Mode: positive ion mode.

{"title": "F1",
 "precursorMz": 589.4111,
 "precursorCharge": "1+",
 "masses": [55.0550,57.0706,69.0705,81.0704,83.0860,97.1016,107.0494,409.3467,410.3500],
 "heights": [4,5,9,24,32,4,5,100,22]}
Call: Fragments with one fitting formula: 83.0860 C6H11+, 81.0704 C6H9+, 69.0705 C5H9+. Retention time: 456 s.

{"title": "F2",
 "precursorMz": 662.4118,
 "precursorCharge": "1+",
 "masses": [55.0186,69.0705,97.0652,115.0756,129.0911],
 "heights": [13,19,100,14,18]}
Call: Fragments with one fitting formula: 129.0911 C7H13O2+, 115.0756 C6H11O2+, 97.0652 C6H9O+, 69.0705 C5H9+, 55.0186 C3H3O+. Retention time: 444 s.

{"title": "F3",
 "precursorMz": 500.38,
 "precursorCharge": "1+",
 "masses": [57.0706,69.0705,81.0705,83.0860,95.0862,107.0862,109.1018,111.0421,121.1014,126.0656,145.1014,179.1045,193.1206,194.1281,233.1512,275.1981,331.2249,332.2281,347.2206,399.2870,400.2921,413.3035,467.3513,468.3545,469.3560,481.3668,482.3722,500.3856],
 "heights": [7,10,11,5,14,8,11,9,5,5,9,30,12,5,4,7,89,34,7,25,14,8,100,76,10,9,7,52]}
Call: Best ion formula, uncertain: C30H52NaO4+. What was isolated is the M+1 isotope of that ion. Estimated probability 0.74. Retention time: 450 s.

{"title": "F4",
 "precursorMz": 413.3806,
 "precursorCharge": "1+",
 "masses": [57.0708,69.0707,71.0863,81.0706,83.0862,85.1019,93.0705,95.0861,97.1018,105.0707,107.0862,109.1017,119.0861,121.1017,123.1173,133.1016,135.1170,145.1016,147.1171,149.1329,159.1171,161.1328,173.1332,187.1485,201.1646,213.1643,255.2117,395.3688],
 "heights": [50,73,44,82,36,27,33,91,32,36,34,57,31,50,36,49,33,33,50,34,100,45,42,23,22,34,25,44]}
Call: Fragments with one fitting formula: 173.1332 C13H17+, 161.1328 C12H17+, 159.1171 C12H15+, 149.1329 C11H17+, 145.1016 C11H13+, 119.0861 C9H11+, 109.1017 C8H13+, 107.0862 C8H11+, 105.0707 C8H9+, 97.1018 C7H13+, 95.0861 C7H11+, 93.0705 C7H9+, 85.1019 C6H13+, 83.0862 C6H11+, 81.0706 C6H9+, 71.0863 C5H11+, 69.0707 C5H9+. Retention time: 446 s.

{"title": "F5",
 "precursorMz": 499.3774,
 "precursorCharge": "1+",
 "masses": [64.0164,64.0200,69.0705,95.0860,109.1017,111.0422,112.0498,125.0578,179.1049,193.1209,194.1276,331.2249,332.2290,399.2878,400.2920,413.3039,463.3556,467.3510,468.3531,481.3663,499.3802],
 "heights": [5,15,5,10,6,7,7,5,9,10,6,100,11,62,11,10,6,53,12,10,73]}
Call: Fragments with one fitting formula: 109.1017 C8H13+, 95.0860 C7H11+, 69.0705 C5H9+. Retention time: 449 s.

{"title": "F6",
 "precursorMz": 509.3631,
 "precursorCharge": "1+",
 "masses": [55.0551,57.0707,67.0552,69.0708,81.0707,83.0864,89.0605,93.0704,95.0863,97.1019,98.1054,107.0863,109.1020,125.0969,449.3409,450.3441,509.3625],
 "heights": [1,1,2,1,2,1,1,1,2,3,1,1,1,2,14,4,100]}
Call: Fragments with one fitting formula: 125.0969 C8H13O+, 109.1020 C8H13+, 107.0863 C8H11+, 97.1019 C7H13+, 95.0863 C7H11+, 93.0704 C7H9+, 89.0605 C4H9O2+. Retention time: 451 s.

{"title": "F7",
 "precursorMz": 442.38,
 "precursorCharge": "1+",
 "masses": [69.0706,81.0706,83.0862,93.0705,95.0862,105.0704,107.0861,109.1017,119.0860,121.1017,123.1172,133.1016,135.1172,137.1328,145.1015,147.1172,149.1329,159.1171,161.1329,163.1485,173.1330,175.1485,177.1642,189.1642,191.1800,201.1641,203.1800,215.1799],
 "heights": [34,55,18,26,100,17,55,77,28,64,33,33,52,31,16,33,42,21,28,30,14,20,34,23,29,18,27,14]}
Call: Fragments with one fitting formula: 173.1330 C13H17+, 163.1485 C12H19+, 161.1329 C12H17+, 159.1171 C12H15+, 149.1329 C11H17+, 145.1015 C11H13+, 137.1328 C10H17+, 119.0860 C9H11+, 109.1017 C8H13+, 107.0861 C8H11+, 105.0704 C8H9+, 95.0862 C7H11+, 93.0705 C7H9+, 83.0862 C6H11+, 81.0706 C6H9+, 69.0706 C5H9+. Retention time: 447 s.

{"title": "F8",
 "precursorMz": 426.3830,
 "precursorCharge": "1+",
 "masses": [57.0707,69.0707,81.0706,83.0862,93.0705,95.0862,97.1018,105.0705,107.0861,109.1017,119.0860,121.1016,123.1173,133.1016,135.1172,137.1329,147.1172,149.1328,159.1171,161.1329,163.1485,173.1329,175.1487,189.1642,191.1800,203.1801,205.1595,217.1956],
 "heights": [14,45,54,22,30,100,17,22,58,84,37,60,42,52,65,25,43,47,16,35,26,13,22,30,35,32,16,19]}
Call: Fragments with one fitting formula: 173.1329 C13H17+, 163.1485 C12H19+, 161.1329 C12H17+, 159.1171 C12H15+, 149.1328 C11H17+, 137.1329 C10H17+, 119.0860 C9H11+, 109.1017 C8H13+, 107.0861 C8H11+, 105.0705 C8H9+, 97.1018 C7H13+, 95.0862 C7H11+, 93.0705 C7H9+, 83.0862 C6H11+, 81.0706 C6H9+, 69.0707 C5H9+. Retention time: 447 s.

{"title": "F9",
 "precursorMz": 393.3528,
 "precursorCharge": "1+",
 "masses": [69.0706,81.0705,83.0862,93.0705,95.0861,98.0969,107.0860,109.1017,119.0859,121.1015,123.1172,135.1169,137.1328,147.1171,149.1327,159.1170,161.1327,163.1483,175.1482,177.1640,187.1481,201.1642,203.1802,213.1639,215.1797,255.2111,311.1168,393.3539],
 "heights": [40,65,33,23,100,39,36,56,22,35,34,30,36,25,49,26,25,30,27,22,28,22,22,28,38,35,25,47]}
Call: Fragments with one fitting formula: 163.1483 C12H19+, 161.1327 C12H17+, 159.1170 C12H15+, 149.1327 C11H17+, 137.1328 C10H17+, 119.0859 C9H11+, 109.1017 C8H13+, 107.0860 C8H11+, 98.0969 C6H12N+, 95.0861 C7H11+, 93.0705 C7H9+, 83.0862 C6H11+, 81.0705 C6H9+, 69.0706 C5H9+. Retention time: 449 s.

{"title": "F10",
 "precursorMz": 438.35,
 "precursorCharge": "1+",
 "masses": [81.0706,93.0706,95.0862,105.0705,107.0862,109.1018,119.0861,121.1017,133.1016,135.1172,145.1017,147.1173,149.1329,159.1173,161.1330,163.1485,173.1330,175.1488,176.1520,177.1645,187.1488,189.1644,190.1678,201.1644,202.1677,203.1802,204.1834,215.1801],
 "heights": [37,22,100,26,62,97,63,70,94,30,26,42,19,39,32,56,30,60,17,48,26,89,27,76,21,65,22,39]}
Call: Fragments with one fitting formula: 173.1330 C13H17+, 163.1485 C12H19+, 161.1330 C12H17+, 159.1173 C12H15+, 149.1329 C11H17+, 145.1017 C11H13+, 119.0861 C9H11+, 109.1018 C8H13+, 107.0862 C8H11+, 105.0705 C8H9+, 95.0862 C7H11+, 93.0706 C7H9+, 81.0706 C6H9+. Retention time: 445 s.

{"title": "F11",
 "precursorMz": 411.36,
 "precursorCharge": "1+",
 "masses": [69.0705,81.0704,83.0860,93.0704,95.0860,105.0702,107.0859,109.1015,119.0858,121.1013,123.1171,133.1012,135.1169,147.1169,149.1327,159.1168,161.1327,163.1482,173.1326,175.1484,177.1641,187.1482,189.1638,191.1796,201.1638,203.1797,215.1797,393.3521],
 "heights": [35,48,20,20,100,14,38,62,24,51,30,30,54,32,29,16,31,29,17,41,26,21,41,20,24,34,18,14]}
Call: Fragments with one fitting formula: 173.1326 C13H17+, 163.1482 C12H19+, 161.1327 C12H17+, 159.1168 C12H15+, 149.1327 C11H17+, 119.0858 C9H11+, 109.1015 C8H13+, 107.0859 C8H11+, 105.0702 C8H9+, 95.0860 C7H11+, 93.0704 C7H9+, 83.0860 C6H11+, 81.0704 C6H9+, 69.0705 C5H9+. Retention time: 448 s.

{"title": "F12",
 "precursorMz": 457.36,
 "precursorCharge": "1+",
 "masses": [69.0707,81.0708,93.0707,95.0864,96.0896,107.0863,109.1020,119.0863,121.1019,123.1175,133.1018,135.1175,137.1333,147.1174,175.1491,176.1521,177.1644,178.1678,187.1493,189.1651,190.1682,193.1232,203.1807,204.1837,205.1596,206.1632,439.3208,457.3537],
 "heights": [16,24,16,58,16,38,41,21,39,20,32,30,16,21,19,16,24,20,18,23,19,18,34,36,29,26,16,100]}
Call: Fragments with one fitting formula: 137.1333 C10H17+, 119.0863 C9H11+, 109.1020 C8H13+, 107.0863 C8H11+, 95.0864 C7H11+, 93.0707 C7H9+. Retention time: 446 s.

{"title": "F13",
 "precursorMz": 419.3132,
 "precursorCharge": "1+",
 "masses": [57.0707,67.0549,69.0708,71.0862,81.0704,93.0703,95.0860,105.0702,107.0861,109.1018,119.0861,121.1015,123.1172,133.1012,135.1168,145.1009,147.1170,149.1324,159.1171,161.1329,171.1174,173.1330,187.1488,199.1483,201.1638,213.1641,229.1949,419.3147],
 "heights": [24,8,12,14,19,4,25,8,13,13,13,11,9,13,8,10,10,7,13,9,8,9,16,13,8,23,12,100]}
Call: Fragments with one fitting formula: 173.1330 C13H17+, 171.1174 C13H15+, 161.1329 C12H17+, 159.1171 C12H15+, 149.1324 C11H17+, 145.1009 C11H13+, 119.0861 C9H11+, 109.1018 C8H13+, 107.0861 C8H11+, 105.0702 C8H9+, 95.0860 C7H11+, 93.0703 C7H9+, 81.0704 C6H9+, 71.0862 C5H11+, 67.0549 C5H7+. Retention time: 455 s.

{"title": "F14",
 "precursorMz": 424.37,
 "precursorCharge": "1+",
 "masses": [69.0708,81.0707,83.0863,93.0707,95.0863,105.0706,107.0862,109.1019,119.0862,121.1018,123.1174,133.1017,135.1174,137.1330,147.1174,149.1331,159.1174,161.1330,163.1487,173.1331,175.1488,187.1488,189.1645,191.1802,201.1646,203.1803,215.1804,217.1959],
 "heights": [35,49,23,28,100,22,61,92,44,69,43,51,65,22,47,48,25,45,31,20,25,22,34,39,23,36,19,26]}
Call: Fragments with one fitting formula: 173.1331 C13H17+, 163.1487 C12H19+, 161.1330 C12H17+, 159.1174 C12H15+, 149.1331 C11H17+, 137.1330 C10H17+, 119.0862 C9H11+, 109.1019 C8H13+, 107.0862 C8H11+, 105.0706 C8H9+, 95.0863 C7H11+, 93.0707 C7H9+, 83.0863 C6H11+, 81.0707 C6H9+. Retention time: 454 s.

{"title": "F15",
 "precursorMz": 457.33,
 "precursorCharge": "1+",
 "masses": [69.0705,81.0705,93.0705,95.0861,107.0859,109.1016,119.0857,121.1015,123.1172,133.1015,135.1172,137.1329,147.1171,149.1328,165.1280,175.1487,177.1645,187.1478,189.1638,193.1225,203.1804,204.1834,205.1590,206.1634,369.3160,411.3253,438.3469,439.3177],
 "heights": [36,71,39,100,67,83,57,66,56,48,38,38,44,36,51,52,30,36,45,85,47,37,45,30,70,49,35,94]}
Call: Fragments with one fitting formula: 165.1280 C11H17O+, 149.1328 C11H17+, 137.1329 C10H17+, 119.0857 C9H11+, 109.1016 C8H13+, 107.0859 C8H11+, 95.0861 C7H11+, 93.0705 C7H9+, 81.0705 C6H9+, 69.0705 C5H9+. Retention time: 447 s.

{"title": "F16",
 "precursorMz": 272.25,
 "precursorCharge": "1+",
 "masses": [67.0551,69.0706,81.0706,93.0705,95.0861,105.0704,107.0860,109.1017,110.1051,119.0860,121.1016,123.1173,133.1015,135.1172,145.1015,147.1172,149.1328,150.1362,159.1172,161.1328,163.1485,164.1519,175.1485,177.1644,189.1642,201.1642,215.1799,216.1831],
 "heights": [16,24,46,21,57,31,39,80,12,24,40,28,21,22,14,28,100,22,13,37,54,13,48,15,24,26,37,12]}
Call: Fragments with one fitting formula: 69.0706 C5H9+. Retention time: 450 s.

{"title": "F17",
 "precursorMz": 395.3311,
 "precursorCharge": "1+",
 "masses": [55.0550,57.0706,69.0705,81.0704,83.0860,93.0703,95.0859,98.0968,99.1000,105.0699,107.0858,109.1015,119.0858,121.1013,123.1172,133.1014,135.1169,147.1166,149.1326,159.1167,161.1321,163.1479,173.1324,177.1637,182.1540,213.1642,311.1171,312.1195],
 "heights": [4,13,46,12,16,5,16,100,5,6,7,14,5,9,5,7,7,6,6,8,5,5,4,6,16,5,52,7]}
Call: Fragments with one fitting formula: 161.1321 C12H17+, 159.1167 C12H15+, 149.1326 C11H17+, 109.1015 C8H13+, 107.0858 C8H11+, 105.0699 C8H9+, 98.0968 C6H12N+, 95.0859 C7H11+, 83.0860 C6H11+, 81.0704 C6H9+, 69.0705 C5H9+, 57.0706 C4H9+. Retention time: 445 s.

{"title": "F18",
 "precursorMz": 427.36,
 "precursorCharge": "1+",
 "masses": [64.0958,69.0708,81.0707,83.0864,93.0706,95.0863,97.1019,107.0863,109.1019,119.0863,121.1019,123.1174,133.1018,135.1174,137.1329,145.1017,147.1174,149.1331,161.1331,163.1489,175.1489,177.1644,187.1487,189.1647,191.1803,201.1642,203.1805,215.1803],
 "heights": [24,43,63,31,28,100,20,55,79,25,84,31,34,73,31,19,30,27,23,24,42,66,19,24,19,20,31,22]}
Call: Fragments with one fitting formula: 163.1489 C12H19+, 161.1331 C12H17+, 149.1331 C11H17+, 145.1017 C11H13+, 137.1329 C10H17+, 119.0863 C9H11+, 109.1019 C8H13+, 107.0863 C8H11+, 97.1019 C7H13+, 95.0863 C7H11+, 93.0706 C7H9+, 81.0707 C6H9+. Retention time: 452 s.

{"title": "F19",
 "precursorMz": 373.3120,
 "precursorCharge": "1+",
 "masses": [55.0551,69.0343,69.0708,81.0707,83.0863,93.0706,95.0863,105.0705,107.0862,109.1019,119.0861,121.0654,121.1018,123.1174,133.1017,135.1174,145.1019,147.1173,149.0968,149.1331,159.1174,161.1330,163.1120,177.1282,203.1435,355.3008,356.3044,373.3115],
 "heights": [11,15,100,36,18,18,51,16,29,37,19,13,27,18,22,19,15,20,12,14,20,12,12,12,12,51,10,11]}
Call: Fragments with one fitting formula: 163.1120 C11H15O+, 161.1330 C12H17+, 159.1174 C12H15+, 149.1331 C11H17+, 149.0968 C10H13O+, 145.1019 C11H13+, 121.0654 C8H9O+, 119.0861 C9H11+, 109.1019 C8H13+, 107.0862 C8H11+, 105.0705 C8H9+, 95.0863 C7H11+, 93.0706 C7H9+, 83.0863 C6H11+, 81.0707 C6H9+. Retention time: 454 s.

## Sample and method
Species: Euphorbiaceae
Instrument: Q-Exactive Plus
Preparation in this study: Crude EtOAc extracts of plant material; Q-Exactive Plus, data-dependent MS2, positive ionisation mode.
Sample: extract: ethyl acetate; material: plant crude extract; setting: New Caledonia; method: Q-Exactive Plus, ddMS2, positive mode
Dataset: New Caledonian Euphorbiaceae part1
